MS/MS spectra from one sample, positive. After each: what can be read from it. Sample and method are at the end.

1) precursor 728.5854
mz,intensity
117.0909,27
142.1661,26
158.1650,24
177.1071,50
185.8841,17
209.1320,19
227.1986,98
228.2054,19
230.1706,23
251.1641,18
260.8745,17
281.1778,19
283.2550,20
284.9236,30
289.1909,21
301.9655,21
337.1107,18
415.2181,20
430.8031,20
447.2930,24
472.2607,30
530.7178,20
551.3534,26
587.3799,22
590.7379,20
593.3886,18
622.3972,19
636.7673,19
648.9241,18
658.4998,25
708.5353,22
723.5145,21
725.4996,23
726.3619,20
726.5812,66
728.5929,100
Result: Ion formula probably C38H82NO11+. A better scan would help confirm this. Some main peaks are unassigned, so the spectrum may be mixed. Retention time: 8.8 min.

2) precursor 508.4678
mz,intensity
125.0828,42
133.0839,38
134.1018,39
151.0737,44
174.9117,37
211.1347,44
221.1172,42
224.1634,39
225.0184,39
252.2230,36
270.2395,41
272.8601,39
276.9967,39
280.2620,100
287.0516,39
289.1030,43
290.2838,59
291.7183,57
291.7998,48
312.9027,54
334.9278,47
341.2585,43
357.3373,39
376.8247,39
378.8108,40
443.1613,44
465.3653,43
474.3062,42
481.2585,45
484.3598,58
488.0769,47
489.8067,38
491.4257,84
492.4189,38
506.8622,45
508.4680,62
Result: Ion formula probably C32H62NO3+. A better scan would help confirm this. Some main peaks are unassigned, so the spectrum may be mixed. Retention time: 8.8 min.

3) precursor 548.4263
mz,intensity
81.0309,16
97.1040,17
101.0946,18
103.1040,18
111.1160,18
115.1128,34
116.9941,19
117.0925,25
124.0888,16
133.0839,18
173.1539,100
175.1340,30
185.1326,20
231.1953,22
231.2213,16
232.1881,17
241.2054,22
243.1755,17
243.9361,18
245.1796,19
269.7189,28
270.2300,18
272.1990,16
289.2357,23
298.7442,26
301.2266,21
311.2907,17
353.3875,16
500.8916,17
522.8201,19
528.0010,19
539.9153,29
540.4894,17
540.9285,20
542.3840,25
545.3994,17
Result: By mass alone: 115.1128 C7H15O+, 111.1160 C8H15+. Retention time: 8.8 min.

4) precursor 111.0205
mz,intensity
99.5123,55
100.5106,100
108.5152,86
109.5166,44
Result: Ion formula probably C2H8O3P+. A better scan would help confirm this. Some main peaks are unassigned, so the spectrum may be mixed. Retention time: 8.8 min.

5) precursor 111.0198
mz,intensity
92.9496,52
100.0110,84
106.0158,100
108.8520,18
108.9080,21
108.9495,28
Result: Ion formula probably C2H8O3P+. A better scan would help confirm this. Retention time: 8.8 min.

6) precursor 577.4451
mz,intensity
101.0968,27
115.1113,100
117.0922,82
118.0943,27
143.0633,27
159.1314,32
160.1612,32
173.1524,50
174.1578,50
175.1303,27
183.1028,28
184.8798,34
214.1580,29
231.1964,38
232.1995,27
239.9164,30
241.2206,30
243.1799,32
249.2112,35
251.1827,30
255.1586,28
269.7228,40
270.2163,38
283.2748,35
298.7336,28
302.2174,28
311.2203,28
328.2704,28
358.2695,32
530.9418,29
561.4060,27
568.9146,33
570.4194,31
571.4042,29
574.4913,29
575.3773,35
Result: Ion formula probably C35H61O6+. A better scan would help confirm this. Some main peaks are unassigned, so the spectrum may be mixed. Retention time: 8.9 min.

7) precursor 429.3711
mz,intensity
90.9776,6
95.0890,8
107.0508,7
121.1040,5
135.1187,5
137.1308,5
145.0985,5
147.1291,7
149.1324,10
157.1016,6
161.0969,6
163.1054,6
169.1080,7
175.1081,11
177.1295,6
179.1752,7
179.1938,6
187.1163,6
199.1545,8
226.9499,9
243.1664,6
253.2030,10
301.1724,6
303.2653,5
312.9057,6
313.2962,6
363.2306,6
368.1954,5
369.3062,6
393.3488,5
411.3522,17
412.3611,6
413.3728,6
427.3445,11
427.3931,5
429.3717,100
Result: Precursor loses 2 H2O to 393.3488. Ion formula probably C29H49O2+. A better scan would help confirm this. Retention time: 8.9 min.

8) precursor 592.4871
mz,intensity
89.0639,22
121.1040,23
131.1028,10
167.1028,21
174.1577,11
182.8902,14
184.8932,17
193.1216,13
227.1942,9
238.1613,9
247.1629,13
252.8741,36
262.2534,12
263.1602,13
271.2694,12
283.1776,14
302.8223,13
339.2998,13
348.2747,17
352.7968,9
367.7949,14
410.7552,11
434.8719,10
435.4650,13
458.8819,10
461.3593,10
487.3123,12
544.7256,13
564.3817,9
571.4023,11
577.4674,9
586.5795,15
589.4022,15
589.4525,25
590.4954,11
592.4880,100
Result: Ion formula probably C34H67NNaO5+. Another ion of the same compound would help confirm this. Some main peaks are unassigned, so the spectrum may be mixed. Retention time: 8.9 min.

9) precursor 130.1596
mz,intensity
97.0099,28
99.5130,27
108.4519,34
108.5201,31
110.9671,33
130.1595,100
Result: Ion formula probably C8H20N+. A better scan would help confirm this. Some main peaks are unassigned, so the spectrum may be mixed. Retention time: 8.9 min.

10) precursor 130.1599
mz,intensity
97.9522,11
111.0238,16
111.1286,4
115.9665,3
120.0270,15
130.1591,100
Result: Ion formula C8H20N+; adduct and structure open. A better scan would help confirm this. Retention time: 9.0 min.

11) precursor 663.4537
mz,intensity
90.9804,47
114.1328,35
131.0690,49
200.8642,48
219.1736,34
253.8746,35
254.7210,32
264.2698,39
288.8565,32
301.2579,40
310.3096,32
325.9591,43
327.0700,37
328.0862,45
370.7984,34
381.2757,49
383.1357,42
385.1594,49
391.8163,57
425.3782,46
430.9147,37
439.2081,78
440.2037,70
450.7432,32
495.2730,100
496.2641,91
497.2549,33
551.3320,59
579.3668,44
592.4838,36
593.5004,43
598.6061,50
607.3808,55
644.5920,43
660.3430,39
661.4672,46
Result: Ion formula C42H64O4P+; adduct and structure open. A better scan would help confirm this. Some main peaks are unassigned, so the spectrum may be mixed. Retention time: 9.0 min.

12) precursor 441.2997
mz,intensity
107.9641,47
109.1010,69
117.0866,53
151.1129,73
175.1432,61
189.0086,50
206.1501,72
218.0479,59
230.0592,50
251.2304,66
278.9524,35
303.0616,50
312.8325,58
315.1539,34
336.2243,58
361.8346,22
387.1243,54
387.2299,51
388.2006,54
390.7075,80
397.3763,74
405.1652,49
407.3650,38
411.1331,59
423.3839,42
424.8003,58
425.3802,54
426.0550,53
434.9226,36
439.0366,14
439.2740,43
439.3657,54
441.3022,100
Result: By mass alone: 151.1129 C10H15O+, 109.1010 C8H13+. Retention time: 9.0 min.

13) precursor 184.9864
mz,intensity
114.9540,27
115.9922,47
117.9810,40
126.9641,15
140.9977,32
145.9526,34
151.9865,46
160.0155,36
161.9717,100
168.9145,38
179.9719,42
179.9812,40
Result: Reads as inorganic or metal-containing ion. A better scan would help confirm this. Confidence 0.78. Retention time: 9.1 min.

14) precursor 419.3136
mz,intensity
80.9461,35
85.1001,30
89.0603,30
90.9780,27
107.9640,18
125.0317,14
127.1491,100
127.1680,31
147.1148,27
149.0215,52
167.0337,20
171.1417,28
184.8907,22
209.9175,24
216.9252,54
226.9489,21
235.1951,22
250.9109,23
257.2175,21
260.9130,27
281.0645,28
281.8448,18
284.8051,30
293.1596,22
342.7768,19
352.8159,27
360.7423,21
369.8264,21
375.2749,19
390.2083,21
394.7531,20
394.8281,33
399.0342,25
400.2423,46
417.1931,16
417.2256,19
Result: Ion formula probably C26H43O4+. A better scan would help confirm this. Some main peaks are unassigned, so the spectrum may be mixed. Retention time: 9.1 min.

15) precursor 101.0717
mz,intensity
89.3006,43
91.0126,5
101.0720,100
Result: Ion formula probably C4H9N2O+. A better scan would help confirm this. Retention time: 9.1 min.

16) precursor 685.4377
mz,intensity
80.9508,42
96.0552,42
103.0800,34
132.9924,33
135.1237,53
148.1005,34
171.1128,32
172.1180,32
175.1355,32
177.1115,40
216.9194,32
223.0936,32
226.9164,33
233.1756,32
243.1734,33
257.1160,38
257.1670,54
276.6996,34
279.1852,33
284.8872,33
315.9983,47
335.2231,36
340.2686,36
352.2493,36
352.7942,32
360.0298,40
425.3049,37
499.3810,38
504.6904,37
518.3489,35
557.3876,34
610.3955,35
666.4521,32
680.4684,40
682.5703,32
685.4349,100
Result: Ion formula probably C42H63NaO4P+. Another ion of the same compound would help confirm this. Retention time: 9.2 min.

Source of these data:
Sample origin: Homo sapiens
Instrument: maXis
Material: skin swab, Foot
Clinical group: healthy
Time: week 9
Treatment: personal products resumed
Method: C18 positive ESI, maXis Q-TOF
Study: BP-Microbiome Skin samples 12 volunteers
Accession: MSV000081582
